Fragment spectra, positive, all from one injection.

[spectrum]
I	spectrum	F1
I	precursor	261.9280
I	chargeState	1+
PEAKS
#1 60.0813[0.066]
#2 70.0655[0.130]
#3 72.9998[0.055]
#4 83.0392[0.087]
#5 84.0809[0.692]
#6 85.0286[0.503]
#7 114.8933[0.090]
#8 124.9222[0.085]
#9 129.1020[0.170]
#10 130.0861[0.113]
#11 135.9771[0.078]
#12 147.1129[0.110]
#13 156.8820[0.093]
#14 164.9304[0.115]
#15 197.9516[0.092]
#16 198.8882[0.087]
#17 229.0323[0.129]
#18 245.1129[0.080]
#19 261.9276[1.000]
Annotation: No formula scored well. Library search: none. Observed at 15 s.

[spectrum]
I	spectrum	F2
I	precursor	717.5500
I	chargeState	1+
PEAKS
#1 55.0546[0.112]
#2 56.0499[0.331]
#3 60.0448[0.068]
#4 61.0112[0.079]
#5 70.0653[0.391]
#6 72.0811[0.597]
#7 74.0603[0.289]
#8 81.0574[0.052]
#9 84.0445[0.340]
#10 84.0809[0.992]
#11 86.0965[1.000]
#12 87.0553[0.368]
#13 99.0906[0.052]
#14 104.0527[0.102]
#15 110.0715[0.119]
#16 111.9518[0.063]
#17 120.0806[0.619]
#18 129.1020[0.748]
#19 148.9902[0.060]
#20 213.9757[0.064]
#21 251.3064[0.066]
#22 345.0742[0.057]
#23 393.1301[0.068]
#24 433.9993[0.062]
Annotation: No formula scored well. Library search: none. Observed at 243 s.

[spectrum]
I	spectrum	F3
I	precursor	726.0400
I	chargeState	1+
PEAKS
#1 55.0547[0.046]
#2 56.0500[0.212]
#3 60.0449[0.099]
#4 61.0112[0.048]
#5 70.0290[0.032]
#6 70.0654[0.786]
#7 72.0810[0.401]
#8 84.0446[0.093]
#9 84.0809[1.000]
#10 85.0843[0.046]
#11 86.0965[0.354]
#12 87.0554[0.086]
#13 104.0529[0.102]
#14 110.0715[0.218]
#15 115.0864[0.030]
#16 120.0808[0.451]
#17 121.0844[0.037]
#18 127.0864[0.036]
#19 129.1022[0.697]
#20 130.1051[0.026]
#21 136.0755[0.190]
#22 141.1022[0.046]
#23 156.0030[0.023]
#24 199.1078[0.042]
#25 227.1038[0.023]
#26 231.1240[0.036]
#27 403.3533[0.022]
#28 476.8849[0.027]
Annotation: No formula scored well. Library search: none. Observed at 252 s.

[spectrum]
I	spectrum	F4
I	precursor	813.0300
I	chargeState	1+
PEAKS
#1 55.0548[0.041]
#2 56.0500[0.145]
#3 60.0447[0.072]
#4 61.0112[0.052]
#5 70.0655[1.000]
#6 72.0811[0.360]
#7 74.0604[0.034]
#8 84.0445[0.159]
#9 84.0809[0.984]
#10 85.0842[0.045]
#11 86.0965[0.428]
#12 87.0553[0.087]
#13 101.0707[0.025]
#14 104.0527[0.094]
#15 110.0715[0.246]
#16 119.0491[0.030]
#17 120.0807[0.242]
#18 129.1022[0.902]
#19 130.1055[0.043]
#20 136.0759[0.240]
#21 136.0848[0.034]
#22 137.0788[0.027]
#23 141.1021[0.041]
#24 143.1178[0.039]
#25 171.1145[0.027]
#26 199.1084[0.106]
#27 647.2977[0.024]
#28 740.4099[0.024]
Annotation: No formula scored well. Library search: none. Observed at 253 s.

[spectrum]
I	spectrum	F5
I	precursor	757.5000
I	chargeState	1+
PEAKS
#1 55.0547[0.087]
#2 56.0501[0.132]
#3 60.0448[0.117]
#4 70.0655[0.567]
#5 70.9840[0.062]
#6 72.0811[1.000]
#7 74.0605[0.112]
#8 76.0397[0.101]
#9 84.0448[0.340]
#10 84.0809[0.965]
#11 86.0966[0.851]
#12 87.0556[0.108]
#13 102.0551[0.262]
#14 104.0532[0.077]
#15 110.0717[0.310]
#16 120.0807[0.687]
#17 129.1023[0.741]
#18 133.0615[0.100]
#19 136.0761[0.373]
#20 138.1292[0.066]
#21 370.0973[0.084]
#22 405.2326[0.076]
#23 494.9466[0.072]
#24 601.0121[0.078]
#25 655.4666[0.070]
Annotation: No formula scored well. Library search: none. Observed at 253 s.

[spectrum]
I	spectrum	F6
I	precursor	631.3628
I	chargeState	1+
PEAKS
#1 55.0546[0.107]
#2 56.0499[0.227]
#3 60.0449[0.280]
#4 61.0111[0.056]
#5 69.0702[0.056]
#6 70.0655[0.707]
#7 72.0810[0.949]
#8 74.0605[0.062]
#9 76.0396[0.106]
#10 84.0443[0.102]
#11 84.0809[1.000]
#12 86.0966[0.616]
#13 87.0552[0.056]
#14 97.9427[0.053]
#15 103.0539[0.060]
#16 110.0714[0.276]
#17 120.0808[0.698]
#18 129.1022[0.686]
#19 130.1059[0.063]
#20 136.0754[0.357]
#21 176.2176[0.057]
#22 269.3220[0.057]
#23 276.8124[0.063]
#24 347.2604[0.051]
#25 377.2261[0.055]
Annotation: No formula scored well. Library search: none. Observed at 253 s.

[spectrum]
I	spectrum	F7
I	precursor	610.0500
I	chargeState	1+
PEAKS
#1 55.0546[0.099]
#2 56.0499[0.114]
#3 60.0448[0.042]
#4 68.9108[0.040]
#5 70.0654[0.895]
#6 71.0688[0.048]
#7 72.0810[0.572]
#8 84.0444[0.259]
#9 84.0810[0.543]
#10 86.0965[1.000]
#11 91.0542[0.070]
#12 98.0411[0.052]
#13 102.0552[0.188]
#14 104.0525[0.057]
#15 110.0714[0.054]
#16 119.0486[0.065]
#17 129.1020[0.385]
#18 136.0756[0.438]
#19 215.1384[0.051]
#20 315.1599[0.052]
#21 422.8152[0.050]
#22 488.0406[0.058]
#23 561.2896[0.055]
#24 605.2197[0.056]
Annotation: No formula scored well. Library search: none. Observed at 257 s.

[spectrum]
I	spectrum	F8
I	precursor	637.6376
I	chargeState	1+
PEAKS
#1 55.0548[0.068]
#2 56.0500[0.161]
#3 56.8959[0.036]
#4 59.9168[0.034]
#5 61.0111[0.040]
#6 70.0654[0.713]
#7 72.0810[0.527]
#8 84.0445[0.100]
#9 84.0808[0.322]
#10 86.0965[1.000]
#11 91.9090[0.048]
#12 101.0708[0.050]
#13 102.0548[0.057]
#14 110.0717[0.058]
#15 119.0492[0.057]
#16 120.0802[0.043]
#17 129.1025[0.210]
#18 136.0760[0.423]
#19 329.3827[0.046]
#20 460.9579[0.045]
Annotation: Formula candidates: C44H81N2+ 0.09. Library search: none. Observed at 258 s.

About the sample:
Species: Mus musculus
Acquired on: Q Exactive
Preparation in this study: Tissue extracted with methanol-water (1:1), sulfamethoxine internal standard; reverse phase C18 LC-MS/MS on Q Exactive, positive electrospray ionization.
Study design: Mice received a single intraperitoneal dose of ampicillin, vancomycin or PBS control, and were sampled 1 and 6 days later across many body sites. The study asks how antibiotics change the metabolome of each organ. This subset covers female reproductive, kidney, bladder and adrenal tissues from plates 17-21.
This injection: method: C18 reverse phase, positive ESI, Q Exactive; sex: female; material: vagina; extract: methanol-water (1:1)
Study: ABX 3D Mouse Plates 17-21
MassIVE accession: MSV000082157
